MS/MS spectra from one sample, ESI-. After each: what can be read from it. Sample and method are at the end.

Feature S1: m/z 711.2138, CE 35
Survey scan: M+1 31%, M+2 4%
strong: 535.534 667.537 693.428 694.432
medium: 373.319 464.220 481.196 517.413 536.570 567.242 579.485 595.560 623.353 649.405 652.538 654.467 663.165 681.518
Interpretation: Ion formula probably C32H39O18-. Much of the strong signal is not assigned to this ion. Observed at 2604 s.

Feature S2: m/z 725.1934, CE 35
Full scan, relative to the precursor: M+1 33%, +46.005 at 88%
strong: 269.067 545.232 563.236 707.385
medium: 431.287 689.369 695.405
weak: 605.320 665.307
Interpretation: Ion formula probably C32H37O19-. This ion alone may not settle the call. Much of the strong signal is not assigned to this ion. Observed at 2551 s.

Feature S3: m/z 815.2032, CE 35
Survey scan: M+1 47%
strong: 653.225 [C34H37O13-]
Interpretation: Ion formula probably C38H39O20-. Observed at 2666 s.

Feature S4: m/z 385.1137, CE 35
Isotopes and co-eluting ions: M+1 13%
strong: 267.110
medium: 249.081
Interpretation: Ion formula probably C17H21O10-. This scan alone may not settle the call. Observed at 2552 s.

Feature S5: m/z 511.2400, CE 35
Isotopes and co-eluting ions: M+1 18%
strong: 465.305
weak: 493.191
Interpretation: Ion formula probably C22H39O13-. This scan alone may not settle the call. Much of the strong signal is not assigned to this ion. Observed at 2530 s.

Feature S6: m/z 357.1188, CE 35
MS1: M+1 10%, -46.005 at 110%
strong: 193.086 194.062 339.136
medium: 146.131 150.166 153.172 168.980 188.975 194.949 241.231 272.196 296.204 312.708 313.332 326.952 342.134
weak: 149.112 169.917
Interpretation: Ion formula probably C16H21O9-. Much of the strong signal is not assigned to this ion. Observed at 2598 s.

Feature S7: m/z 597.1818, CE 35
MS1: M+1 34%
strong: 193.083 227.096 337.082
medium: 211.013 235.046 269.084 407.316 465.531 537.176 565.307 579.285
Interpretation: Ion formula probably C27H33O15-. This scan alone may not settle the call. Much of the strong signal is not assigned to this ion. Observed at 2748 s.

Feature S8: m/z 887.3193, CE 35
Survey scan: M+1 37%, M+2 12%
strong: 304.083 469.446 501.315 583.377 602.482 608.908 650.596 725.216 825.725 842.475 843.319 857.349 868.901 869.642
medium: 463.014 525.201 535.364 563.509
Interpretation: Ion formula probably C40H55O22-. Much of the strong signal is not assigned to this ion. Observed at 2706 s.

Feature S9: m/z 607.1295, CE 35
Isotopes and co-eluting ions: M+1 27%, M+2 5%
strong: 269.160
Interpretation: Ion formula probably C27H27O16-. This scan alone may not settle the call. Observed at 2532 s.

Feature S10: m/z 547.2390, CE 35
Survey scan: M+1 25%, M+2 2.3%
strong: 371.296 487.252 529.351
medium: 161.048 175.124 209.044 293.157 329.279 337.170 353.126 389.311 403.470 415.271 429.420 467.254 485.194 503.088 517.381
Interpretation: Ion formula probably C25H39O13-. This ion alone may not settle the call. Much of the strong signal is not assigned to this ion. Observed at 2543 s.

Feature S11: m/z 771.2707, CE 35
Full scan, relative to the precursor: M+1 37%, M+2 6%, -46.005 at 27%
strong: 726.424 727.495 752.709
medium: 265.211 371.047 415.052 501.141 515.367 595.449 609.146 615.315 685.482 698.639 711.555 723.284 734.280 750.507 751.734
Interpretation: Ion formula probably C35H47O19-. Much of the strong signal is not assigned to this ion. Observed at 2600 s.

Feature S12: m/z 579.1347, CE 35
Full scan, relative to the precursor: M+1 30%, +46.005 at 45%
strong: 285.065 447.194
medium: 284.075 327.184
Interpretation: Ion formula probably C26H27O15-. This scan alone may not settle the call. Much of the strong signal is not assigned to this ion. Observed at 2561 s.

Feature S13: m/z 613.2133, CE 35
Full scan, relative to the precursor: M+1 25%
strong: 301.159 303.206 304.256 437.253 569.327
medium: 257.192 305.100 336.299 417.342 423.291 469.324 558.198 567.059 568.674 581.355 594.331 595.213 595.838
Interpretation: Ion formula probably C28H37O15-. Much of the strong signal is not assigned to this ion. Observed at 2544 s.

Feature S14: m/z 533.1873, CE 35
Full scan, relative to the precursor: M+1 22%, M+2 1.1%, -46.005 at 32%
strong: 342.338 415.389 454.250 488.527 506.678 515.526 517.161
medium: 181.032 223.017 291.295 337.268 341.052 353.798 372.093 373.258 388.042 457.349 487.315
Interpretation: Ion formula probably C23H33O14-. Much of the strong signal is not assigned to this ion. Observed at 2657 s.

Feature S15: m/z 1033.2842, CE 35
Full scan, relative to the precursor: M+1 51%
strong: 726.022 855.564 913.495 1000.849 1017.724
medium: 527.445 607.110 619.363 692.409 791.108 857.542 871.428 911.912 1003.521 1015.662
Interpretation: Ion formula probably C47H53O26-. This scan alone may not settle the call. Much of the strong signal is not assigned to this ion. Observed at 2761 s.

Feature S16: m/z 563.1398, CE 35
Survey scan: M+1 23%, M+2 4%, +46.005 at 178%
strong: 269.087 [C9H17O9-] 270.097
medium: 431.187 432.237
Interpretation: Ion formula probably C26H27O14-. This scan alone may not settle the call. Observed at 2726 s.
Candidates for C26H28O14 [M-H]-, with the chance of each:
Apiin, O=c1cc(-c2ccc(O)cc2)oc2cc(OC3OC(CO)C(O)C(O)C3OC3OCC(O)(CO)C3O)cc(O)c12: 0.21
O=c1cc(-c2ccc(O)cc2)oc2cc(OC3OC(CO)C(OC4OCC(O)(CO)C4O)C(O)C3O)cc(O)c12: 0.04
O=c1cc(-c2ccc(OC3OC(CO)C(OC4OC(CO)C(O)C4O)C(O)C3O)cc2)oc2cc(O)cc(O)c12: 0.03
O=c1cc(-c2ccc(O)cc2)oc2cc(OC3OC(CO)C(O)C(O)C3OC3OCC(O)C(O)C3O)cc(O)c12: 0.03
lucidin 3-O-beta-primveroside, O=C1c2ccccc2C(=O)c2c1cc(OC1OC(COC3OCC(O)C(O)C3O)C(O)C(O)C1O)c(CO)c2O: 0.03
not listed: 0.66

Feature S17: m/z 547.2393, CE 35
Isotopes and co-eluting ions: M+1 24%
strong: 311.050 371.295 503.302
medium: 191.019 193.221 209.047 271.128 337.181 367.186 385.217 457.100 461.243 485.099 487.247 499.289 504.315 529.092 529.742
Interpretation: Ion formula probably C25H39O13-. This scan alone may not settle the call. Much of the strong signal is not assigned to this ion. Observed at 2605 s.

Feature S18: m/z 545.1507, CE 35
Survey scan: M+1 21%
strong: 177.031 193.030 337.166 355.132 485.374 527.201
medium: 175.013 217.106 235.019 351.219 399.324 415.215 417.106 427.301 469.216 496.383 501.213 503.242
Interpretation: Ion formula probably C23H29O15-. Much of the strong signal is not assigned to this ion. Observed at 2534 s.

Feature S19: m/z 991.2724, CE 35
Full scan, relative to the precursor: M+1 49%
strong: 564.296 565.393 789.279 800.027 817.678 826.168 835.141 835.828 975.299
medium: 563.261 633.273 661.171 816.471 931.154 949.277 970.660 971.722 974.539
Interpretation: Ion formula probably C45H51O25-. This scan alone may not settle the call. Much of the strong signal is not assigned to this ion. Observed at 2743 s.

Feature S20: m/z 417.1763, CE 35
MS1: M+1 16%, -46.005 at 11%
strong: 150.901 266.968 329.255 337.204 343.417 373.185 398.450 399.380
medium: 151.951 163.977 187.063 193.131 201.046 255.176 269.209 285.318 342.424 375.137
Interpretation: Ion formula probably C19H29O10-. Much of the strong signal is not assigned to this ion. Observed at 2589 s.

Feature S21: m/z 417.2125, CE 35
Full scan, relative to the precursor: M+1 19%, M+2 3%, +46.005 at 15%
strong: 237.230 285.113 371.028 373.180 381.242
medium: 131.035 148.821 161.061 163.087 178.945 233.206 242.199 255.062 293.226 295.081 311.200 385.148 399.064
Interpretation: Ion formula probably C20H33O9-. Much of the strong signal is not assigned to this ion. Observed at 2628 s.

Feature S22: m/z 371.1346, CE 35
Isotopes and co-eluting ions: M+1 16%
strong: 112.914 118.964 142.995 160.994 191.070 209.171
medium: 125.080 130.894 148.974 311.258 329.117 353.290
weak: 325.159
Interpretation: Ion formula probably C17H23O9-. Much of the strong signal is not assigned to this ion. Observed at 2528 s.

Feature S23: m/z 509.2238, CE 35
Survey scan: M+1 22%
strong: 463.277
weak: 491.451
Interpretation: Ion formula probably C22H37O13-. This scan alone may not settle the call. Much of the strong signal is not assigned to this ion. Observed at 2626 s.

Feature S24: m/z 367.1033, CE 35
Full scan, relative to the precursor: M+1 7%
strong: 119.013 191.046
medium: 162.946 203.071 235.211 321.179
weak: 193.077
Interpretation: Tentative formulas, best first: C9H25N2O9P2- 0.12. Observed at 2534 s.

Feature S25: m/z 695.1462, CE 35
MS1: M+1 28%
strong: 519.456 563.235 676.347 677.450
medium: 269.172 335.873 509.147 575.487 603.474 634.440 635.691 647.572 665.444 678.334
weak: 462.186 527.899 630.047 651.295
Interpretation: Ion formula probably C30H31O19-. Much of the strong signal is not assigned to this ion. Observed at 2649 s.

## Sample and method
Listed for the study as a whole: Petroselinum crispum, blank sample
MS platform: LTQ-FT (Thermo Fisher Scientific)
Sample metadata: cultivar: Paramount; tissue: shoot; organism: Petroselinum crispum; treatment: cultivation shelf grown
Project: LC-MS analysis of parsley
